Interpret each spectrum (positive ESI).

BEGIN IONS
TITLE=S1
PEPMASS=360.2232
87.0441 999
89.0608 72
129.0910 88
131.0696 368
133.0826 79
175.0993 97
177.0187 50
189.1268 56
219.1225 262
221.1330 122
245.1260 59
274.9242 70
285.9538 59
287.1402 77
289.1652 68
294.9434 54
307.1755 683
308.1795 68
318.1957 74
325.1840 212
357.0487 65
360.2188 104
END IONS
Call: Mass differences fit H2O + NH3 to 325.1840. Small ions: 129.0910 C7H13O2+, 87.0441 C4H7O2+. Formula: undetermined. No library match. RT = 142 s

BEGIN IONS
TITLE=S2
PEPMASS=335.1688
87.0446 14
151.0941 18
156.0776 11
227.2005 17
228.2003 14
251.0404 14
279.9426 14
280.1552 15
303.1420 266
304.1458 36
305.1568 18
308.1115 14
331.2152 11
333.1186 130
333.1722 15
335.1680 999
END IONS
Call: Tentative composition C13H28NaO8+. (p = 0.59). RT = 143 s.
Peaks:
  87.0446 C4H7O2+
  303.1420 C12H24NaO7+ (loss of CH4O)
  305.1568 C12H26NaO7+ (loss of CH2O)
  335.1680 precursor
Possible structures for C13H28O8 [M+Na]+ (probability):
  COC(OC)C(CO)(CO)CC(CO)(CO)C(OC)OC, p=0.12
  other, p=0.88

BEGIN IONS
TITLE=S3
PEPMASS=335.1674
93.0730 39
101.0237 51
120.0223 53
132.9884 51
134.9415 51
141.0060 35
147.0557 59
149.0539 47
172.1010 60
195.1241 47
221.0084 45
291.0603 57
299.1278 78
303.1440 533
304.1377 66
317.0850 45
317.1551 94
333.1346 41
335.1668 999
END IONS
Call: Mass differences fit H2O to 317.1551. Small ions: 101.0237 C4H5O3+. Formula: undetermined. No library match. RT = 145 s

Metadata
Species: Homo sapiens
Instrument: maXis
Study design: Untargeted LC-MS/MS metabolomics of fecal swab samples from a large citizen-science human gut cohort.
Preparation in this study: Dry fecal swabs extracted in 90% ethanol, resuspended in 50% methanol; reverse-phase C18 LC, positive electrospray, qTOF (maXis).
Material: feces
Clinical group: unhealthy (not otherwise specified)
Extract: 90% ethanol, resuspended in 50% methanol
Data set: AmericanGut3K dataset
Tags: Fecal
